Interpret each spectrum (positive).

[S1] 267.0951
70.066 = 53 <C4H8N+>; 121.065 = 51 <C8H9O+>; 124.039 = 72 <C6H6NO2+>; 136.062 = 999; 152.057 = 211; 180.063 = 147 <C7H11NNaO3+ (C3H5NO2 lost)>; 181.067 = 324; 208.097 = 50; 239.100 = 58 <C9H16N2NaO4+ (CO lost)>; 240.104 = 446
Assignment: Ion formula probably C10H16N2NaO5+. This ion alone may not settle the call. (p = 0.76). Elutes at 281 s.

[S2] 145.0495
71.050 = 202 <C4H7O+ (C2H2O3 lost)>; 81.034 = 69 <C5H5O+ (CH2O2 + H2O lost)>; 84.045 = 522; 85.029 = 729 <C4H5O2+ (C2H4O2 lost)>; 85.048 = 999; 95.013 = 36; 99.044 = 849 <C5H7O2+ (CH2O2 lost)>; 117.074 = 56; 127.039 = 234 <C6H7O3+ (H2O lost)>; 145.050 = 181 <C6H9O4+ (precursor)>
Assignment: Ion formula C6H9O4+; adduct and structure open. (p = 1.00). Elutes at 281 s.

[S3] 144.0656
71.050 = 36; 72.045 = 276 <C3H6NO+ (C3H4O2 lost)>; 84.045 = 69 <C4H6NO+ (C2H4O2 lost)>; 86.032 = 33; 86.061 = 96 <C4H8NO+ (C2H2O2 lost)>; 86.097 = 999; 90.055 = 32; 100.048 = 32; 104.071 = 286; 114.055 = 461 <C5H8NO2+ (CH2O lost)>
Assignment: Ion formula C6H10NO3+; adduct and structure open. This scan alone may not settle the call. (p = 0.97). Elutes at 282 s.

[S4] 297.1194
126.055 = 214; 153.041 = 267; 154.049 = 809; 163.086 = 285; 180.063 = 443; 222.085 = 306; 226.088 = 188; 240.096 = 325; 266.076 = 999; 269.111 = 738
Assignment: Fragments with one fitting formula: 126.055 C6H8NO2+. No formula scored well. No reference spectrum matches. Elutes at 283 s.

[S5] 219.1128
70.066 = 620 <C4H8N+>; 71.050 = 217 <C4H7O+>; 81.034 = 290 <C5H5O+>; 87.045 = 561 <C4H7O2+>; 99.045 = 332 <C5H7O2+>; 101.060 = 901 <C5H9O2+>; 120.081 = 332 <C8H10N+ (C4H5NO2 lost)>; 147.065 = 258; 155.082 = 250 <C7H11N2O2+ (C5H4 lost)>; 219.113 = 999 <C12H15N2O2+ (precursor)>
Assignment: Ion formula probably C12H15N2O2+. (p = 0.56). Elutes at 283 s.
Possible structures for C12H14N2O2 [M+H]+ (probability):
  Cyclo(L-Phe-Ala), CC1NC(=O)C(Cc2ccccc2)NC1=O (0.15)
  none of these (0.85)

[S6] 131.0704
71.013 = 89 <C3H3O2+ (C3H8O lost)>; 71.050 = 180 <C4H7O+ (C2H4O2 lost)>; 75.045 = 109 <C3H7O2+ (C3H4O lost)>; 85.029 = 999 <C4H5O2+ (C2H6O lost)>; 85.048 = 185; 95.050 = 58 <C6H7O+ (2 H2O lost)>; 103.055 = 67; 113.060 = 175 <C6H9O2+ (H2O lost)>; 114.027 = 57; 131.070 = 199 <C6H11O3+ (precursor)>
Assignment: C6H11O3+; most likely C6H10O3 as [M+H]+. No structure assigned. (p = 0.90). Elutes at 284 s.

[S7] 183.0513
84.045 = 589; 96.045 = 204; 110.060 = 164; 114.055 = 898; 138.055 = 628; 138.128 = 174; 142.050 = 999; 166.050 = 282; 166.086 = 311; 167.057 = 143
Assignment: Ion formula C6H7N4O3+; adduct and structure open. This scan alone may not settle the call. Elutes at 285 s.

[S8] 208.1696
70.066 = 155 <C4H8N+>; 81.071 = 19 <C6H9+>; 107.086 = 71 <C8H11+>; 121.101 = 23 <C9H13+ (C4H9NO lost)>; 133.101 = 20 <C10H13+ (C3H9NO lost)>; 151.112 = 414 <C10H15O+ (C3H7N lost)>; 162.091 = 24; 163.148 = 24 <C12H19+ (CH3NO lost)>; 191.143 = 141 <C13H19O+ (NH3 lost)>; 208.170 = 999 <C13H22NO+ (precursor)>
Assignment: C13H22NO+; most likely C13H21NO as [M+H]+. No structure assigned. (p = 0.75). Elutes at 285 s.

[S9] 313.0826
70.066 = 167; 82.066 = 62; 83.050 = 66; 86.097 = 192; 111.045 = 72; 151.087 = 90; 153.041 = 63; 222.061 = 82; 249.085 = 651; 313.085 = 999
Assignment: Fragments with one fitting formula: 111.045 C6H7O2+, 86.097 C5H12N+. No formula scored well. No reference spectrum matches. Elutes at 287 s.

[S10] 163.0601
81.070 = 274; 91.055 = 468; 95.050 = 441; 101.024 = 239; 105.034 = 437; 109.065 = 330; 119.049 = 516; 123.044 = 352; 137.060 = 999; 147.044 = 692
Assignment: Fragments with one fitting formula: 109.065 C7H9O+, 101.024 C4H5O3+, 95.050 C6H7O+, 91.055 C7H7+. No formula scored well. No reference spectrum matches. Elutes at 289 s.

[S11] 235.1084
104.053 = 133; 109.029 = 125 <C6H5O2+>; 110.071 = 136; 136.076 = 123 <C8H10NO+ (C4H5NO2 lost)>; 152.071 = 243 <C8H10NO2+ (C4H5NO lost)>; 158.060 = 172 <C10H8NO+ (C2H7NO2 lost)>; 175.087 = 218 <C10H11N2O+ (C2H4O2 lost)>; 177.066 = 131 <C9H9N2O2+ (C3H6O lost)>; 217.098 = 258 <C12H13N2O2+ (H2O lost)>; 235.110 = 999 <C12H15N2O3+ (precursor)>
Assignment: Ion formula probably C12H15N2O3+. This scan alone may not settle the call. (p = 0.87). Elutes at 290 s.

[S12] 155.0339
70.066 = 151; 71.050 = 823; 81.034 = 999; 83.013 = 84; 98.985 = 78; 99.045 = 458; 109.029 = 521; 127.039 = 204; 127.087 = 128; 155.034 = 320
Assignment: Neutral losses: CO to 127.039, CH2O2 to 109.029, C2H2O3 to 81.034. Fragments with one fitting formula: 127.039 C6H7O3+, 109.029 C6H5O2+, 99.045 C5H7O2+, 83.013 C4H3O2+. No formula scored well. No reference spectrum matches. Elutes at 291 s.

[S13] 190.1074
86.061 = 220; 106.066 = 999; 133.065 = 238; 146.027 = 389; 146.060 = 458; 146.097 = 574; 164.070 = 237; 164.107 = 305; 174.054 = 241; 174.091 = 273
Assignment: Ion formula C8H16NO4+; adduct and structure open. Some main peaks are unassigned, so the spectrum may be mixed. Elutes at 292 s.

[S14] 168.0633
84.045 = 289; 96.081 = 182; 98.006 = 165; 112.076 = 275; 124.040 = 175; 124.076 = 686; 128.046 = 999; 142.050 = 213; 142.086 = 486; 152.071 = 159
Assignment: Ion formula C6H11NNaO3+; adduct and structure open. This ion alone may not settle the call. Elutes at 293 s.

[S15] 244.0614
70.066 = 999 <C4H8N+>; 71.069 = 585; 86.061 = 127 <C4H8NO+>; 112.076 = 174 <C6H10NO+>; 113.079 = 227; 114.055 = 199 <C5H8NO2+>; 116.071 = 137 <C5H10NO2+>; 154.032 = 129 <C7H8NOS+ (CH7NaO3 lost)>; 160.020 = 488; 205.010 = 417
Assignment: C8H15NNaO4S+; most likely C8H15NO4S as [M+Na]+. No structure assigned. This ion alone may not settle the call. (p = 0.74). Elutes at 293 s.

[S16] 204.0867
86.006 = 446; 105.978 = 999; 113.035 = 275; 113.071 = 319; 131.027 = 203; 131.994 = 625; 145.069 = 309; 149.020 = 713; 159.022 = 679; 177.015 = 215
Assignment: Ion formula C8H14NO5+; adduct and structure open. This scan alone may not settle the call. Some main peaks are unassigned, so the spectrum may be mixed. Elutes at 295 s.

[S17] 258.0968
70.066 = 130 <C4H8N+>; 84.045 = 306 <C4H6NO+>; 96.045 = 189 <C5H6NO+>; 97.029 = 123 <C5H5O2+>; 104.017 = 154; 138.055 = 999 <C7H8NO2+>; 144.066 = 143 <C6H10NO3+>; 151.074 = 148; 168.065 = 120 <C8H10NO3+ (C3H6O3 lost)>; 258.097 = 171 <C11H16NO6+ (precursor)>
Assignment: Ion formula probably C11H16NO6+. (p = 0.53). Elutes at 296 s.

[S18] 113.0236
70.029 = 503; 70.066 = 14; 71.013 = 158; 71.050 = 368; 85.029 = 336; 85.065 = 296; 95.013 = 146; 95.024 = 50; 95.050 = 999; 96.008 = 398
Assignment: C5H5O3+; most likely C5H4O3 as [M+H]+. No structure assigned. Elutes at 296 s.

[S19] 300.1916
70.066 = 907 <C4H8N+>; 86.097 = 213 <C5H12N+>; 98.061 = 24; 124.076 = 56 <C7H10NO+>; 150.077 = 462; 183.149 = 97 <C10H19N2O+>; 187.108 = 999 <C8H15N2O3+>; 211.144 = 96 <C11H19N2O2+ (C3H7NO2 lost)>; 268.118 = 16; 300.191 = 106 <C14H26N3O4+ (precursor)>
Assignment: C14H26N3O4+; most likely C14H25N3O4 as [M+H]+. No structure assigned. (p = 0.97). Elutes at 297 s.
Possible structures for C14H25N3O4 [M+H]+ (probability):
  Ile-Pro-Ala, CCC(C)C(N)C(=O)N1CCCC1C(=O)NC(C)C(=O)O (0.16)
  Leu-Pro-Ala, CC(C)CC(N)C(=O)N1CCCC1C(=O)NC(C)C(=O)O (0.11)
  none of these (0.73)

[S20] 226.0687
70.066 = 638 <C4H8N+>; 98.060 = 395 <C5H8NO+>; 112.076 = 379 <C6H10NO+>; 126.055 = 388 <C6H8NO2+>; 140.071 = 389 <C7H10NO2+ (CH3NaO3 lost)>; 154.032 = 422; 182.097 = 702; 186.185 = 999; 200.038 = 343; 210.075 = 315
Assignment: Ion formula C8H13NNaO5+; adduct and structure open. This ion alone may not settle the call. (p = 0.97). Elutes at 297 s.

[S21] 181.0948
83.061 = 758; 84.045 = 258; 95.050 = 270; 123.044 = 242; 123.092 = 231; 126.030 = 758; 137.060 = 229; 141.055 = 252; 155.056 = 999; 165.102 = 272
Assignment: Ion formula C7H14N2NaO2+; adduct and structure open. This ion alone may not settle the call. Some main peaks are unassigned, so the spectrum may be mixed. Elutes at 297 s.

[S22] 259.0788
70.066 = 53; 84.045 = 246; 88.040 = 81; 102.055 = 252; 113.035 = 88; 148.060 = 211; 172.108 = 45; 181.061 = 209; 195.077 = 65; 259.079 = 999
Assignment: Fragments with one fitting formula: 148.060 C5H10NO4+, 113.035 C4H5N2O2+, 102.055 C4H8NO2+, 88.040 C3H6NO2+, 84.045 C4H6NO+. No formula scored well. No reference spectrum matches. Elutes at 301 s.

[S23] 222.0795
70.066 = 493 <C4H8N+>; 86.061 = 999 <C4H8NO+>; 121.065 = 539 <C8H9O+>; 124.040 = 636 <C6H6NO2+ (C2H10O2S lost)>; 143.034 = 265 <C6H7O4+ (C2H9NS lost)>; 150.055 = 264 <C8H8NO2+ (H8O2S lost)>; 178.073 = 537; 178.099 = 258; 206.080 = 220; 207.120 = 242
Assignment: C8H16NO4S+; most likely C8H15NO4S as [M+H]+. No structure assigned. This scan alone may not settle the call. (p = 0.93). Elutes at 302 s.
Possible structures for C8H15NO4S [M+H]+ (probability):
  CCC(=O)NC(CCS(C)=O)C(=O)O (in silico) (0.18)
  none of these (0.82)

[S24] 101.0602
73.029 = 205 <C3H5O2+ (C2H4 lost)>; 73.065 = 26 <C4H9O+ (CO lost)>; 74.097 = 6; 83.013 = 15; 83.050 = 297 <C5H7O+ (H2O lost)>; 91.040 = 7; 101.060 = 999 <C5H9O2+ (precursor)>
Assignment: C5H9O2+; most likely C5H8O2 as [M+H]+. No structure assigned. (p = 0.78). Elutes at 306 s.
Possible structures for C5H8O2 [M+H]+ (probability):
  2(3H)-Furanone, dihydro-3-methyl-, (R)-, CC1CCOC1=O (0.07)
  Gamma-Valerolactone, CC1CCC(=O)O1 (0.07)
  1,5-dioxaspiro[3.3]heptane, C1CC2(CCO2)O1 (0.07)
  2-ethenyloxetan-2-ol, C=CC1(O)CCO1 (0.07)
  Ethyl acrylate, C=CC(=O)OCC (0.06)
  none of these (0.66)

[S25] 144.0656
74.061 = 106 <C3H8NO+ (C3H2O2 lost)>; 84.045 = 204 <C4H6NO+ (C2H4O2 lost)>; 86.032 = 128; 86.049 = 84; 86.061 = 254 <C4H8NO+ (C2H2O2 lost)>; 86.097 = 233; 100.040 = 112 <C4H6NO2+ (C2H4O lost)>; 100.048 = 163; 104.071 = 999; 114.055 = 165 <C5H8NO2+ (CH2O lost)>
Assignment: Ion formula C6H10NO3+; adduct and structure open. This scan alone may not settle the call. (p = 0.97). Elutes at 306 s.

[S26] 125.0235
79.018 = 134 <C5H3O+ (CH2O2 lost)>; 79.055 = 203; 82.053 = 201; 82.066 = 75; 83.013 = 427 <C4H3O2+ (C2H2O lost)>; 97.029 = 999 <C5H5O2+ (CO lost)>; 97.065 = 152; 107.049 = 71; 107.061 = 60; 125.024 = 236 <C6H5O3+ (precursor)>
Assignment: Ion formula probably C6H5O3+. (p = 0.79). Elutes at 307 s.
Possible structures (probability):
  O=C1C=CC(O)=CC1=O as [M+H]+ (in silico) (0.08)
  2,5-Furandicarboxaldehyde, O=Cc1ccc(C=O)o1 as [M+H]+ (0.06)
  cis,cis-muconic acid, O=C(O)C=CC=CC(=O)O as [M+H-H2O]+ (0.05)
  2-(5-oxofuran-2-ylidene)acetaldehyde, O=CC=C1C=CC(=O)O1 as [M+H]+ (0.03)
  none of these (0.78)

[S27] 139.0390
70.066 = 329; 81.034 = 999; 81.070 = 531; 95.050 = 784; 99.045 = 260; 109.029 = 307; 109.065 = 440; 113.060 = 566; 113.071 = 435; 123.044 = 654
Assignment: Neutral losses: CH2O to 109.029, CO2 to 95.050. Fragments with one fitting formula: 123.044 C7H7O2+, 109.029 C6H5O2+, 99.045 C5H7O2+, 95.050 C6H7O+, 81.034 C5H5O+. No formula scored well. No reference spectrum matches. Elutes at 308 s.

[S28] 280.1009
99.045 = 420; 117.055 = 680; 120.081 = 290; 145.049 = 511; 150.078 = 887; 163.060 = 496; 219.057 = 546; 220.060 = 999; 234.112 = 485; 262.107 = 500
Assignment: Fragments with one fitting formula: 163.060 C6H11O5+, 150.078 C6H8N5+, 145.049 C6H9O4+, 120.081 C8H10N+, 117.055 C5H9O3+, 99.045 C5H7O2+. No formula scored well. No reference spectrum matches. Elutes at 309 s.

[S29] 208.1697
70.066 = 152 <C4H8N+>; 101.060 = 30; 107.086 = 72 <C8H11+>; 134.096 = 25 <C9H12N+ (C4H10O lost)>; 149.060 = 28; 151.112 = 409 <C10H15O+ (C3H7N lost)>; 162.091 = 40; 180.101 = 25; 191.143 = 143 <C13H19O+ (NH3 lost)>; 208.170 = 999 <C13H22NO+ (precursor)>
Assignment: C13H22NO+; most likely C13H21NO as [M+H]+. No structure assigned. (p = 0.75). Elutes at 309 s.

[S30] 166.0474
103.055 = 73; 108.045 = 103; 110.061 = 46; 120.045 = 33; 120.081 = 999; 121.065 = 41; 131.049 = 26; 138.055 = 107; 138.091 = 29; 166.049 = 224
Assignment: Ion formula probably C8H8NO3+. Some main peaks are unassigned, so the spectrum may be mixed. Elutes at 310 s.

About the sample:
Source given for the study: Streptomyces
MS platform: Q Exactive
Extract: methanol
Genotype: wild type
Study: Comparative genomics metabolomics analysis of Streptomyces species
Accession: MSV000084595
